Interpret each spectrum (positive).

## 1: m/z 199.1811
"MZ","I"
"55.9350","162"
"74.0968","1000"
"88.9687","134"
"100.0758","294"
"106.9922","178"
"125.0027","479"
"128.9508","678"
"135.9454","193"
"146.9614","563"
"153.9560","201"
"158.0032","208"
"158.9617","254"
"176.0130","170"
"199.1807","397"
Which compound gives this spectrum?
Ion formula probably C11H23N2O+. This scan alone may not settle the call. Much of the strong signal is not assigned to this ion. RT 3.9 min.

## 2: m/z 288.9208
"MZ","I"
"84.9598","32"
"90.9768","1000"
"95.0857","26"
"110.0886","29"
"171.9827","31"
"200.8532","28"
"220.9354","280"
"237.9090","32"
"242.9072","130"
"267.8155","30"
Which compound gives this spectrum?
Likely inorganic or metal-containing ion. This scan alone may not settle the call. RT 3.9 min.

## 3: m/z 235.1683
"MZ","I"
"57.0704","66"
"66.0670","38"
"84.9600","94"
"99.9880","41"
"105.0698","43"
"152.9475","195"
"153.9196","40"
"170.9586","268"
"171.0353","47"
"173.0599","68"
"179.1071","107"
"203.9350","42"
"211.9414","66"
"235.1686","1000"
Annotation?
Ion formula probably C15H23O2+. RT 3.9 min.

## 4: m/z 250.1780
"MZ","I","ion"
"57.0341","21",""
"57.0705","178","C4H9+"
"59.0497","1000","C3H7O+"
"60.0531","28",""
"95.0859","26",""
"105.0340","22",""
"109.1009","24",""
"115.1121","23",""
"117.0912","25",""
"119.0862","25",""
"250.1784","209","C13H25NNaO2+ precursor"
Best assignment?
Ion formula probably C13H25NNaO2+. Another ion of the same compound would help confirm this. RT 3.9 min.

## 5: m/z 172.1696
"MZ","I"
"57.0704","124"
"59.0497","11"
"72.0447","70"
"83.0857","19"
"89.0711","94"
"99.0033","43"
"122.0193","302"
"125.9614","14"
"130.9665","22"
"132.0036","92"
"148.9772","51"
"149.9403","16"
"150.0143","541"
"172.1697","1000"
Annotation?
Likely formula C10H21NO ([M+H]+, ion C10H22NO+). RT 4.0 min.

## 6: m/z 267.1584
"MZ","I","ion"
"57.0704","126","C4H9+"
"59.0497","1000","C3H7O+"
"60.0531","45",""
"69.0702","40",""
"81.0701","51","C6H9+"
"95.0857","49","C7H11+"
"107.0843","33",""
"115.1117","75","C7H15O+"
"117.0911","32",""
"123.1167","37",""
"136.0621","56",""
"149.0963","37",""
"173.1536","48",""
"267.1567","352","C15H23O4+ precursor"
What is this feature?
Ion formula probably C15H23O4+. This scan alone may not settle the call. RT 4.0 min.

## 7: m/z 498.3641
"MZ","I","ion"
"57.0341","71","C3H5O+"
"59.0497","1000","C3H7O+"
"97.0646","73","C6H9O+"
"115.0755","321","C6H11O2+"
"117.0911","367","C6H13O2+"
"175.1333","85","C9H19O3+"
"233.1753","33",""
"447.3447","30",""
What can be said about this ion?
Likely formula C24H48O9 ([M+NH4]+, ion C24H52NO9+). Likely class: Organooxygen compounds. RT 4.0 min.

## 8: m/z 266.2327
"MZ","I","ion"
"57.0704","133","C4H9+"
"59.0497","1000","C3H7O+"
"81.0700","25",""
"87.0446","27",""
"115.1118","137","C7H15O+"
"117.0702","24",""
"121.1011","26",""
"173.1538","123","C10H21O2+"
"209.1162","26",""
"220.9071","36",""
"234.1493","27",""
"249.2072","67","C13H29O4+"
Identity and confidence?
Tentatively Tri(propylene glycol) butyl ether, CCCCOCC(C)OCC(C)OCC(C)O or a related isomer (C13H28O4, [M+NH4]+). RT 4.0 min.
Ranked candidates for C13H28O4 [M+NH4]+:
Tri(propylene glycol) butyl ether, CCCCOCC(C)OCC(C)OCC(C)O (0.37)
3-[3-(3-butoxypropoxy)propoxy]propan-1-ol, CCCCOCCCOCCCOCCCO (0.14)
none of these (0.49)

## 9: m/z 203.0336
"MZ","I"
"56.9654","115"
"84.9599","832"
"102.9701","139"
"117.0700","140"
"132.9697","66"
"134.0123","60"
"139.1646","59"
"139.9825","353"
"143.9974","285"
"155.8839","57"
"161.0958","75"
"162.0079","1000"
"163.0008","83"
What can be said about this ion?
Probably not a sample metabolite as such: calcium adduct ion, CaC5H11N2O4+. RT 4.0 min.

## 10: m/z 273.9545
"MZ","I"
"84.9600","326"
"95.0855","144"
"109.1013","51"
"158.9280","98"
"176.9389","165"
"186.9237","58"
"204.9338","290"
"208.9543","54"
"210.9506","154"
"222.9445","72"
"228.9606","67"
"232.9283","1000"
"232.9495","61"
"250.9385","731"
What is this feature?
Likely inorganic or metal-containing ion. RT 4.0 min.

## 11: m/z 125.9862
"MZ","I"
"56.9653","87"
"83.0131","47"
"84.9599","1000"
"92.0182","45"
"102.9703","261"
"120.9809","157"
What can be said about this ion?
Probably not a sample metabolite as such: calcium adduct ion, CaC3H4NO2+. RT 4.0 min.

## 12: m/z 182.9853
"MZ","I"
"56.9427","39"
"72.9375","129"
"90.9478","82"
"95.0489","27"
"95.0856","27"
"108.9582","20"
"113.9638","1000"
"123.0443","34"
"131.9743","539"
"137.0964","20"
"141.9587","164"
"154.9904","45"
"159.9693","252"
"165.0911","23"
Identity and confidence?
Likely inorganic or metal-containing ion. RT 4.0 min.

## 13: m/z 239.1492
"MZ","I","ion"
"57.0703","48","C4H9+"
"81.0701","56","C6H9+"
"84.9598","95",""
"89.0598","1000","C4H9O2+ from *CCOCCO"
"95.0856","87","C7H11+"
"107.0857","75","C8H11+"
"121.1012","96","C9H13+"
"123.0806","62","C8H11O+"
"133.0859","362","C6H13O3+ from *CCOCCOCCO"
"139.0765","58","C8H11O2+"
"163.0752","73",""
"221.1542","99",""
What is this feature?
Likely pentaethylene glycol, OCCOCCOCCOCCOCCO (C10H22O6, [M+H]+). Likely class: Organooxygen compounds. RT 4.0 min.
Ranked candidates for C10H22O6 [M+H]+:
pentaethylene glycol, OCCOCCOCCOCCOCCO (0.77)
none of these (0.23)

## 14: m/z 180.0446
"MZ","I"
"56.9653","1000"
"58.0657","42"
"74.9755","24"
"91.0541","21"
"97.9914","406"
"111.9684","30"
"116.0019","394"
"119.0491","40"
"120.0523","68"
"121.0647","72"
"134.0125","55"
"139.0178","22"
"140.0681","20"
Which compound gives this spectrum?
Probably not a sample metabolite as such: calcium adduct ion, CaC6H10N3O+. RT 4.0 min.

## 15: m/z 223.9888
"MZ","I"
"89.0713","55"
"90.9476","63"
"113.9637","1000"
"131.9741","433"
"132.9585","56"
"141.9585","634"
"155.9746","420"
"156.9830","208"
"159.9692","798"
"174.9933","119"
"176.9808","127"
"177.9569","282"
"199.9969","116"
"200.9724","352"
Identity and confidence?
Likely inorganic or metal-containing ion. RT 4.1 min.

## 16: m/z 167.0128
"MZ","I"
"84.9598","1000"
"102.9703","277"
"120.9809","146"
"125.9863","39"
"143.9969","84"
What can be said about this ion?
Likely inorganic or metal-containing ion. RT 4.1 min.

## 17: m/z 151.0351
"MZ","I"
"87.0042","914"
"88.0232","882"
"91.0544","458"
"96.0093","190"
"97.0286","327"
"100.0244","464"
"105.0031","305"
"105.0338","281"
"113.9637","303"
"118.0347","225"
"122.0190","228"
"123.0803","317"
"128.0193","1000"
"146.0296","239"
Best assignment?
By mass alone: 97.0286 C5H5O2+. No confident formula. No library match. RT 4.1 min.

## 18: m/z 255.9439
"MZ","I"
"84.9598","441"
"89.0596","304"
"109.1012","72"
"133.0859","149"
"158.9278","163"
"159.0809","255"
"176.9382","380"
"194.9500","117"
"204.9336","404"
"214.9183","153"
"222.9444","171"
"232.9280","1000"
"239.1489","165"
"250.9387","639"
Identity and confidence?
Likely inorganic or metal-containing ion. RT 4.1 min.

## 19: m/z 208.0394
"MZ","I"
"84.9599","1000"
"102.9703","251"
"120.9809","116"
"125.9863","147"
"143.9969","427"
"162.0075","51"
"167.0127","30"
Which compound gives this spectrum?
Probably not a sample metabolite as such: calcium adduct ion, CaC7H10N3O2+. RT 4.1 min.

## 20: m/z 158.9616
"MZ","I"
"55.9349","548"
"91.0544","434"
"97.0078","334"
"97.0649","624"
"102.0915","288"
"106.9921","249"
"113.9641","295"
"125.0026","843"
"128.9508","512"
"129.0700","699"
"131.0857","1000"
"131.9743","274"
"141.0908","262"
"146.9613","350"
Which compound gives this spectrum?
Probably not a sample metabolite as such: iron adduct ion, FeC3H5NO3+. RT 4.1 min.

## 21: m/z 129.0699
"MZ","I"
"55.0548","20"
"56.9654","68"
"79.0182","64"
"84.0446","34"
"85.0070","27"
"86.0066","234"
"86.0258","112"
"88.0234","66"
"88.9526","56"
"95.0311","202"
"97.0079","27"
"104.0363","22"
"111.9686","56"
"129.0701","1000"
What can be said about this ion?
Ion formula probably C10H9+. RT 4.2 min.

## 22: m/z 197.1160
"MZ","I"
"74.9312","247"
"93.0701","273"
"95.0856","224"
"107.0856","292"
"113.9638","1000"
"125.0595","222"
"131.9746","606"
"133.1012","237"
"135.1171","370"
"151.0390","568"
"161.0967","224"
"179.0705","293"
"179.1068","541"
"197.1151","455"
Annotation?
Ion formula probably C11H17O3+. RT 4.2 min.

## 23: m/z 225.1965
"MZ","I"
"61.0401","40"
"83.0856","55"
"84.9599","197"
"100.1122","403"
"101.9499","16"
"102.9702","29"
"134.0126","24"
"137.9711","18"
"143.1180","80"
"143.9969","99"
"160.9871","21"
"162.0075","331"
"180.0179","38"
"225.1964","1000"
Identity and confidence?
Dicyclohexylurea, O=C(NC1CCCCC1)NC1CCCCC1; C13H24N2O, [M+H]+. No standard was run. RT 4.2 min.

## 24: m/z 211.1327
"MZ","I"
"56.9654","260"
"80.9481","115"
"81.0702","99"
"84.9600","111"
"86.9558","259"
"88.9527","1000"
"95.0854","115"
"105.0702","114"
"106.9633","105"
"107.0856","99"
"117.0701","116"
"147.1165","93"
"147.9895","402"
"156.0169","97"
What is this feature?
Likely formula C12H18O3 ([M+H]+, ion C12H19O3+). Much of the strong signal is not assigned to this ion. RT 4.2 min.

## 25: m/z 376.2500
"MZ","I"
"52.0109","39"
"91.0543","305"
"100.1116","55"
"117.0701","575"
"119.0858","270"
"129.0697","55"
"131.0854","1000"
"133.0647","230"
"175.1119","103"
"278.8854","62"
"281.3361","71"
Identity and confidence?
By mass alone: 131.0854 C10H11+, 129.0697 C10H9+, 119.0858 C9H11+, 117.0701 C9H9+, 100.1116 C6H14N+, 91.0543 C7H7+. Candidate ion formulas, none certain: C22H34NO4+ (score 0.42, explains 85%). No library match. RT 4.3 min.

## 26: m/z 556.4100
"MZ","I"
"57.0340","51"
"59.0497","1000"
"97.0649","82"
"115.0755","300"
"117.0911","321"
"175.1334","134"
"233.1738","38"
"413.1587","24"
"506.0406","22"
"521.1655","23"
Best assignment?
By mass alone: 117.0911 C6H13O2+, 115.0755 C6H11O2+, 97.0649 C6H9O+, 59.0497 C3H7O+, 57.0340 C3H5O+. Candidate ion formulas, none certain: C33H54N3O4+ (score 0.13, explains 82%). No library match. RT 4.3 min.

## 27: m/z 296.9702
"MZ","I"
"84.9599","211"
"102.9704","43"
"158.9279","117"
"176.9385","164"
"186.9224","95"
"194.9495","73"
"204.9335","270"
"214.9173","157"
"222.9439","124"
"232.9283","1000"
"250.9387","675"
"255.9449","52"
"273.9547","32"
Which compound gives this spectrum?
Likely inorganic or metal-containing ion. RT 4.3 min.

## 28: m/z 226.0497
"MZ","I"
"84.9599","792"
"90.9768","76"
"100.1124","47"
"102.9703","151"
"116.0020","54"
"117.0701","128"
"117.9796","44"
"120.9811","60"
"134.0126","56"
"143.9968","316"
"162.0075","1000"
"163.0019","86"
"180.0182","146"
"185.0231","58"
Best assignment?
Probably not a sample metabolite as such: calcium adduct ion, CaC7H12N3O3+. RT 4.3 min.

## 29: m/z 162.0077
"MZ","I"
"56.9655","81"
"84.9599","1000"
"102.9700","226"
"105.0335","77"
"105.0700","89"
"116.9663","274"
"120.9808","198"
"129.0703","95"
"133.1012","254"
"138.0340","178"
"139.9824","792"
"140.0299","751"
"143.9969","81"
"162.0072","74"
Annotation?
Likely inorganic or metal-containing ion. RT 4.3 min.

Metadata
MS platform: Q Exactive
Run type: blank
Method: C18 positive ESI, Q Exactive
Project: Amerindians UrbanizationGradient
Accession: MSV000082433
